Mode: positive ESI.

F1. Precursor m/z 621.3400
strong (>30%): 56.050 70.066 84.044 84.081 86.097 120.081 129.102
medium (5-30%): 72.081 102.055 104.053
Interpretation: Low-mass fragments fit 129.102 C6H13N2O+, 120.081 C8H10N+, 102.055 C4H8NO2+, 86.097 C5H12N+, 84.081 C5H10N+, 84.044 C4H6NO+, 72.081 C4H10N+, 70.066 C4H8N+, 56.050 C3H6N+. RT 257 s.

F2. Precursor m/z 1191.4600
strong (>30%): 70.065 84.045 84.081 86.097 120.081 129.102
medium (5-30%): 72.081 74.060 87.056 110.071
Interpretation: Low-mass fragments fit 129.102 C6H13N2O+, 120.081 C8H10N+, 110.071 C5H8N3+, 87.056 C3H7N2O+, 86.097 C5H12N+, 84.081 C5H10N+, 84.045 C4H6NO+, 74.060 C3H8NO+, 72.081 C4H10N+, 70.065 C4H8N+. RT 266 s.

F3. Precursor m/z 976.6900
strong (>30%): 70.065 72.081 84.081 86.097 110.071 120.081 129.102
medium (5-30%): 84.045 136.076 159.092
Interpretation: Low-mass fragments fit 159.092 C10H11N2+, 136.076 C8H10NO+, 129.102 C6H13N2O+, 120.081 C8H10N+, 110.071 C5H8N3+, 86.097 C5H12N+, 84.081 C5H10N+, 84.045 C4H6NO+, 72.081 C4H10N+, 70.065 C4H8N+. RT 267 s.

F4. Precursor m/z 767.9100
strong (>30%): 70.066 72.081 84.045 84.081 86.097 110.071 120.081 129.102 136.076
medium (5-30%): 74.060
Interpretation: Low-mass fragments fit 136.076 C8H10NO+, 129.102 C6H13N2O+, 120.081 C8H10N+, 110.071 C5H8N3+, 86.097 C5H12N+, 84.081 C5H10N+, 84.045 C4H6NO+, 74.060 C3H8NO+, 72.081 C4H10N+, 70.066 C4H8N+. RT 299 s.

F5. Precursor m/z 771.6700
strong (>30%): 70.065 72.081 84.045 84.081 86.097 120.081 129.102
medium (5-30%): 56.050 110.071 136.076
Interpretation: Low-mass fragments fit 136.076 C8H10NO+, 129.102 C6H13N2O+, 120.081 C8H10N+, 110.071 C5H8N3+, 86.097 C5H12N+, 84.081 C5H10N+, 84.045 C4H6NO+, 72.081 C4H10N+, 70.065 C4H8N+, 56.050 C3H6N+. RT 309 s.

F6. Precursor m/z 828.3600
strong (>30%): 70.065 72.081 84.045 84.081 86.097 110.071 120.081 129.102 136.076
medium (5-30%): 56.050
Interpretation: Low-mass fragments fit 136.076 C8H10NO+, 129.102 C6H13N2O+, 120.081 C8H10N+, 110.071 C5H8N3+, 86.097 C5H12N+, 84.081 C5H10N+, 84.045 C4H6NO+, 72.081 C4H10N+, 70.065 C4H8N+, 56.050 C3H6N+. RT 309 s.

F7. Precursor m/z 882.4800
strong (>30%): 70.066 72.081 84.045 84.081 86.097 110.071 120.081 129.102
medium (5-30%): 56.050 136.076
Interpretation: Low-mass fragments fit 136.076 C8H10NO+, 129.102 C6H13N2O+, 120.081 C8H10N+, 110.071 C5H8N3+, 86.097 C5H12N+, 84.081 C5H10N+, 84.045 C4H6NO+, 72.081 C4H10N+, 70.066 C4H8N+, 56.050 C3H6N+. RT 316 s.

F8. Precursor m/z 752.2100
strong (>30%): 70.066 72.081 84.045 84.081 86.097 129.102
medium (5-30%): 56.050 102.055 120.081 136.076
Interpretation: Low-mass fragments fit 136.076 C8H10NO+, 129.102 C6H13N2O+, 120.081 C8H10N+, 102.055 C4H8NO2+, 86.097 C5H12N+, 84.081 C5H10N+, 84.045 C4H6NO+, 72.081 C4H10N+, 70.066 C4H8N+, 56.050 C3H6N+. RT 337 s.

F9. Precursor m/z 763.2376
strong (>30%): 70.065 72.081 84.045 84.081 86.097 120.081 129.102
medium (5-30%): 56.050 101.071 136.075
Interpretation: Low-mass fragments fit 129.102 C6H13N2O+, 120.081 C8H10N+, 101.071 C4H9N2O+, 86.097 C5H12N+, 84.081 C5H10N+, 84.045 C4H6NO+, 72.081 C4H10N+, 70.065 C4H8N+, 56.050 C3H6N+. RT 356 s.

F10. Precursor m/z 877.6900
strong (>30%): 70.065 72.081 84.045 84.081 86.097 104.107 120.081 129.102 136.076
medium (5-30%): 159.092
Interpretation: Low-mass fragments fit 159.092 C10H11N2+, 136.076 C8H10NO+, 129.102 C6H13N2O+, 120.081 C8H10N+, 104.107 C5H14NO+, 86.097 C5H12N+, 84.081 C5H10N+, 84.045 C4H6NO+, 72.081 C4H10N+, 70.065 C4H8N+. RT 364 s.

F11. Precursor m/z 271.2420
strong (>30%): 271.243 [C20H31+ precursor]
medium (5-30%): 81.070 [C6H9+] 84.960 95.086 [C7H11+] 121.102 [C9H13+] 147.117 [C11H15+] 149.133 [C11H17+] 161.132 [C12H17+] 163.148 [C12H19+] 192.910
Interpretation: Ion formula probably C20H31+. RT 376 s.

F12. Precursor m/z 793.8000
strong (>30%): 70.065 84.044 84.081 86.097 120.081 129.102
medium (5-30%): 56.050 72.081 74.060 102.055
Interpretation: Low-mass fragments fit 129.102 C6H13N2O+, 120.081 C8H10N+, 102.055 C4H8NO2+, 86.097 C5H12N+, 84.081 C5H10N+, 84.044 C4H6NO+, 74.060 C3H8NO+, 72.081 C4H10N+, 70.065 C4H8N+, 56.050 C3H6N+. RT 398 s.

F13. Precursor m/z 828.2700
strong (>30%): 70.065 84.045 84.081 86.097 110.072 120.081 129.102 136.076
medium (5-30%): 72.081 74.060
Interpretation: Low-mass fragments fit 136.076 C8H10NO+, 120.081 C8H10N+, 86.097 C5H12N+, 84.081 C5H10N+, 84.045 C4H6NO+, 74.060 C3H8NO+, 72.081 C4H10N+, 70.065 C4H8N+. RT 719 s.

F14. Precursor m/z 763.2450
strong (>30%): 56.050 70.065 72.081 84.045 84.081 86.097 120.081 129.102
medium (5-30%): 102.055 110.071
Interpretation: Low-mass fragments fit 129.102 C6H13N2O+, 120.081 C8H10N+, 110.071 C5H8N3+, 102.055 C4H8NO2+, 86.097 C5H12N+, 84.081 C5H10N+, 84.045 C4H6NO+, 72.081 C4H10N+, 70.065 C4H8N+, 56.050 C3H6N+. RT 720 s.

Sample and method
Organism: Mus musculus
MS platform: Q Exactive
Preparation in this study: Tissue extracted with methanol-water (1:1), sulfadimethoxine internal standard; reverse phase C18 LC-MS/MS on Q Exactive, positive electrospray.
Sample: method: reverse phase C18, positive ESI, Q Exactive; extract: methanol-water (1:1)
Project: ABX 3D Mouse Plates 1-16
Repository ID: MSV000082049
